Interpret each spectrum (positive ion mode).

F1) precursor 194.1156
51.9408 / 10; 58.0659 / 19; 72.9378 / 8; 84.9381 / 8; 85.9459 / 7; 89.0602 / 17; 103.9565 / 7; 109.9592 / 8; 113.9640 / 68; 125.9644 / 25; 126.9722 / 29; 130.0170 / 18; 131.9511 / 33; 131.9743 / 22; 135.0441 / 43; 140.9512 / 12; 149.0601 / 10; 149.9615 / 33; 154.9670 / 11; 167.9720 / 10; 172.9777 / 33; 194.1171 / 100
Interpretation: Likely inorganic or metal-containing ion. A better scan would help confirm this. Observed at 5.7 min.

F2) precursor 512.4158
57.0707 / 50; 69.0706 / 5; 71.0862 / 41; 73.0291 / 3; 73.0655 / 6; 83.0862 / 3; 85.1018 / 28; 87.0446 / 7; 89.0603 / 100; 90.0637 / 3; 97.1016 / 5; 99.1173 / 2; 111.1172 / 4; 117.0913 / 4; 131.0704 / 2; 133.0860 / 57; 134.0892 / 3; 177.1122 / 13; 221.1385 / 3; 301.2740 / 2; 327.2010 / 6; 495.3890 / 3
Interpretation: Tentatively Dodecylheptaglycol, CCCCCCCCCCCCOCCOCCOCCOCCOCCOCCOCCO or a related isomer (C26H54O8, [M+NH4]+). Likely class: Organooxygen compounds. Observed at 5.7 min.
Candidates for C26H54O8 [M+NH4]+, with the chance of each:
Dodecylheptaglycol, CCCCCCCCCCCCOCCOCCOCCOCCOCCOCCOCCO: 0.54
none of these: 0.46

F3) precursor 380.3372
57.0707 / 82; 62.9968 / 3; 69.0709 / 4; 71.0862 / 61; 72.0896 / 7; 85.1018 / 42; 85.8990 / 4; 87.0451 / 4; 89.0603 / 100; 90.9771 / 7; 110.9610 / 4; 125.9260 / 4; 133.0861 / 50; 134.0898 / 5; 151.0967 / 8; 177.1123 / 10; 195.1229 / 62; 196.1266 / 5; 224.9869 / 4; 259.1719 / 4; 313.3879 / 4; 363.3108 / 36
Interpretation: Precursor loses NH3 to 363.3108. Peaks explained: 195.1229 C8H19O5+, 71.0862 C5H11+, 57.0707 C4H9+. [M+NH4]+ of C20H42O5; probably 3,6,9,12-Tetraoxatetracosan-1-ol, CCCCCCCCCCCCOCCOCCOCCOCCO or a near isomer. Likely class: Organooxygen compounds. Observed at 5.7 min.
Candidates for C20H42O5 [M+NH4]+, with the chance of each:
3,6,9,12-Tetraoxatetracosan-1-ol, CCCCCCCCCCCCOCCOCCOCCOCCO: 0.78
2-[2-[2-[2-(5-methylundecoxy)ethoxy]ethoxy]ethoxy]ethanol, CCCCCCC(C)CCCCOCCOCCOCCOCCO: 0.05
none of these: 0.17

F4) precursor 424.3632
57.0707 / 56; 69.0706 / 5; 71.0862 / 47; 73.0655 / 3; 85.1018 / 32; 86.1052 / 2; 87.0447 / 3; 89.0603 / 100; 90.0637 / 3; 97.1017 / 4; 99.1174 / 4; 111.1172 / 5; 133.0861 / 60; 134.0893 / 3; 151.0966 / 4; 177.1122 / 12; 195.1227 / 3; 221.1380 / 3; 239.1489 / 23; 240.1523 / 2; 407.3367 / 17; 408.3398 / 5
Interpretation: Main product ions: 71.0862 C5H11+, 57.0707 C4H9+. Tentatively Laureth-5, CCCCCCCCCCCCOCCOCCOCCOCCOCCO or a related isomer (C22H46O6, [M+NH4]+). Likely class: Organooxygen compounds. Observed at 5.7 min.
Candidates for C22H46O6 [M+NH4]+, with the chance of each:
Laureth-5, CCCCCCCCCCCCOCCOCCOCCOCCOCCO: 0.69
CCCCCC(C)CCCCCOCCOCCOCCOCCOCCO: 0.07
CCCCCCCCC(C)CCOCCOCCOCCOCCOCCO: 0.06
CCCCCCC(C)CCCCOCCOCCOCCOCCOCCO: 0.03
none of these: 0.15

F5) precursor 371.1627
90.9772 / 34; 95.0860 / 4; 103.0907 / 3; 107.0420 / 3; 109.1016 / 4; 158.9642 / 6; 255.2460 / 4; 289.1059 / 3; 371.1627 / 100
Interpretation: Low-mass fragments fit 109.1016 C8H13+, 95.0860 C7H11+. Observed at 5.7 min.

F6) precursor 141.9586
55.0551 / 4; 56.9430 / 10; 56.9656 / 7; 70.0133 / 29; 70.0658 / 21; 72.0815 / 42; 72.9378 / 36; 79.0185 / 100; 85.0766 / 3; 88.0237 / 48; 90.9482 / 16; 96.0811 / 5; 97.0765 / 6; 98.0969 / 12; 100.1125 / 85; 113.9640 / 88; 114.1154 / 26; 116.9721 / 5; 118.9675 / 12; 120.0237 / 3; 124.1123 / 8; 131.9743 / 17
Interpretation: Probably not a sample metabolite as such: iron adduct ion, FeC3H4NO2+. A better scan would help confirm this. Observed at 5.7 min.

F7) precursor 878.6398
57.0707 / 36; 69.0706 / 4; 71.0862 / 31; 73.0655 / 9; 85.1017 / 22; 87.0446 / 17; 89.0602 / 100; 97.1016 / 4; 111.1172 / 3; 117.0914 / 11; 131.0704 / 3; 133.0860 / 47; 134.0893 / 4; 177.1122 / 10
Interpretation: Tentatively CCCCCCCCCCCCCOCCOCCOCCOCCOCCOCCOCCOCCOCCOCCOCCOCCOCCOCCOCCO or a related isomer (C43H88O16, [M+NH4]+). Likely class: Organooxygen compounds. Observed at 5.8 min.
Candidates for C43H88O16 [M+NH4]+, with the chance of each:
CCCCCCCCCCCCCOCCOCCOCCOCCOCCOCCOCCOCCOCCOCCOCCOCCOCCOCCOCCO: 0.28
CC(C)CCCCCCCCCCOCCOCCOCCOCCOCCOCCOCCOCCOCCOCCOCCOCCOCCOCCOCCO: 0.07
none of these: 0.65

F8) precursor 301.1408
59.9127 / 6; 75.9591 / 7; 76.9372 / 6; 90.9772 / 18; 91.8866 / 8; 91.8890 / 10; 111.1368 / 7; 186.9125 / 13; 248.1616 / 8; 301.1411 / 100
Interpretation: Best ion formula, uncertain: C16H22NaO4+. A better scan would help confirm this. Observed at 5.8 min.

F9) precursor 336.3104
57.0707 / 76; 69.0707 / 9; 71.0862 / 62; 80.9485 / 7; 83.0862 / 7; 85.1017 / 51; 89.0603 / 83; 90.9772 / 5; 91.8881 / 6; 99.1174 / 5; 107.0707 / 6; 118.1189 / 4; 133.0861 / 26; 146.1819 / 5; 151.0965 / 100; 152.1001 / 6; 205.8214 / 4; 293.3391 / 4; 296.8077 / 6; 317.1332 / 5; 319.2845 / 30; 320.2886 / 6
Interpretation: Precursor loses NH3 to 319.2845. Assigned ions: 151.0965 C6H15O4+, 57.0707 C4H9+. [M+NH4]+ of C18H38O4; probably Triethylene Glycol Monododecyl Ether, CCCCCCCCCCCCOCCOCCOCCO or a near isomer. Likely class: Organooxygen compounds. Observed at 5.8 min.
Candidates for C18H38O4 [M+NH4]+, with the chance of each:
Triethylene Glycol Monododecyl Ether, CCCCCCCCCCCCOCCOCCOCCO: 0.78
2-[2-[2-(10-methylundecoxy)ethoxy]ethoxy]ethanol, CC(C)CCCCCCCCCOCCOCCOCCO: 0.03
none of these: 0.19

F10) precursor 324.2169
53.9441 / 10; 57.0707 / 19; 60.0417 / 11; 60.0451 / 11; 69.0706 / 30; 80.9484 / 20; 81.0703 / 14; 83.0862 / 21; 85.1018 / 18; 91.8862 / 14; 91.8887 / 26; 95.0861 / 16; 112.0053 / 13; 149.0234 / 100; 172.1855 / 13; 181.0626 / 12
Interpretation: Fragments: 149.0234 C8H5O3+, 95.0861 C7H11+, 85.1018 C6H13+, 83.0862 C6H11+, 69.0706 C5H9+, 57.0707 C4H9+. Ion C18H30NO4+, likely [M+NH4]+ of C18H26O4; structure open. Likely class: Benzene and substituted derivatives. Observed at 5.8 min.

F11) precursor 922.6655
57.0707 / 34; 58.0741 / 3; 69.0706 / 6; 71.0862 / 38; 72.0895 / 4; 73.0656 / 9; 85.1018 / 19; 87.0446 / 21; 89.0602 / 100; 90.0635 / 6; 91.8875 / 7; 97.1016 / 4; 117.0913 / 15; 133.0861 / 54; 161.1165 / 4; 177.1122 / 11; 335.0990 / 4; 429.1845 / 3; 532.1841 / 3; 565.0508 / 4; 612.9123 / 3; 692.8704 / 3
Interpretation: Tentatively CCCCCCCCCCCCCOCCOCCOCCOCCOCCOCCOCCOCCOCCOCCOCCOCCOCCOCCOCCOCCO or a related isomer (C45H92O17, [M+NH4]+). Observed at 5.8 min.
Candidates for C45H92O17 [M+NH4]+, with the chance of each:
CCCCCCCCCCCCCOCCOCCOCCOCCOCCOCCOCCOCCOCCOCCOCCOCCOCCOCCOCCOCCO: 0.33
CC(C)CCCCCCCCCCOCCOCCOCCOCCOCCOCCOCCOCCOCCOCCOCCOCCOCCOCCOCCOCCO: 0.09
none of these: 0.58

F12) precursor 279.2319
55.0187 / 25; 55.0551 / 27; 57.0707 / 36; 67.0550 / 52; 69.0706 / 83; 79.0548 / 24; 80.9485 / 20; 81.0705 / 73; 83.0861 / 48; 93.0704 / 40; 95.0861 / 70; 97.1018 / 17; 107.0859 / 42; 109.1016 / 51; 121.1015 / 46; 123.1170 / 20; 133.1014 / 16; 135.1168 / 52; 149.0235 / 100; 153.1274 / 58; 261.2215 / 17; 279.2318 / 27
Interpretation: Precursor loses H2O to 261.2215. Ion formula C18H31O2+; adduct and structure open. Likely class: Fatty Acyls. Observed at 5.9 min.

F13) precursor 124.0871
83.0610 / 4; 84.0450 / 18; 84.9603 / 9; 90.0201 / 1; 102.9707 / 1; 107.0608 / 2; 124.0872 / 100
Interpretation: Best ion formula, uncertain: C6H10N3+. Observed at 5.9 min.

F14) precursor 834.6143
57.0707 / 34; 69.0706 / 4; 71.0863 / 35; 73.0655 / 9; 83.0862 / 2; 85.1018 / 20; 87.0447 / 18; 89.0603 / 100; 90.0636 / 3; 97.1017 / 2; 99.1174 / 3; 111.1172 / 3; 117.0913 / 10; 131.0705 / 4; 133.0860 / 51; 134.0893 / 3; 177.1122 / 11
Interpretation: Fragments: 133.0860 C6H13O3+, 89.0603 C4H9O2+, 87.0447 C4H7O2+, 85.1018 C6H13+, 71.0863 C5H11+, 57.0707 C4H9+. Ion C41H88NO15+, likely [M+NH4]+ of C41H84O15; structure open. Likely class: Organooxygen compounds. Observed at 5.9 min.
Candidates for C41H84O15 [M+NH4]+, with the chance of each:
CCCCCCCCCCCCCOCCOCCOCCOCCOCCOCCOCCOCCOCCOCCOCCOCCOCCOCCO: 0.28
CC(C)CCCCCCCCCCOCCOCCOCCOCCOCCOCCOCCOCCOCCOCCOCCOCCOCCOCCO: 0.06
none of these: 0.66

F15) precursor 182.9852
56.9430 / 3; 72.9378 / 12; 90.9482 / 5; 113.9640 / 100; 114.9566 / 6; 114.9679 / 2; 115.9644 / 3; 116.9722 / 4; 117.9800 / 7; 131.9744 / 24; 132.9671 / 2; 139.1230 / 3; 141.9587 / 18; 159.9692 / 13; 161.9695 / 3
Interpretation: Likely inorganic or metal-containing ion. Observed at 5.9 min.

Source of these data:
Organism: Homo sapiens
Instrument: Q Exactive
Study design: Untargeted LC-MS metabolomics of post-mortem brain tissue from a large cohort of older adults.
Material: brain tissue
Dataset: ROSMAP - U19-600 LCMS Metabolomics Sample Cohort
Tags: brain
